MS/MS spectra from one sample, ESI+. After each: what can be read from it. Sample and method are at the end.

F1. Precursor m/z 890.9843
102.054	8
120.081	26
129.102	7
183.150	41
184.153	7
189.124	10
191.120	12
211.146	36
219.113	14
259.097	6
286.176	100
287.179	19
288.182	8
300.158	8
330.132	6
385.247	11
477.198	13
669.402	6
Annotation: Low-mass fragments fit 120.081 C8H10N+, 102.054 C4H8NO2+. Formula: undetermined. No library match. Eluted at 220 s.

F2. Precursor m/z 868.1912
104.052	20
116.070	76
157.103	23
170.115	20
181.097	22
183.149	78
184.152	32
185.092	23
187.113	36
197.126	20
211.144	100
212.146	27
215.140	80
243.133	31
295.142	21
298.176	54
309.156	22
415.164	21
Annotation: Low-mass fragments fit 116.070 C5H10NO2+. Formula: undetermined. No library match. Eluted at 217 s.

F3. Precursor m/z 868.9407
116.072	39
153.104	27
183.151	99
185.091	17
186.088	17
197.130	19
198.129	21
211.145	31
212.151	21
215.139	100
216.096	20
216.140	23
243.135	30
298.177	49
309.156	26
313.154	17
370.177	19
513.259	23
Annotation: Low-mass fragments fit 153.104 C8H13N2O+, 116.072 C5H10NO2+. Formula: undetermined. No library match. Eluted at 217 s.

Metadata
Species: Homo sapiens
Mass spectrometer: maXis
Run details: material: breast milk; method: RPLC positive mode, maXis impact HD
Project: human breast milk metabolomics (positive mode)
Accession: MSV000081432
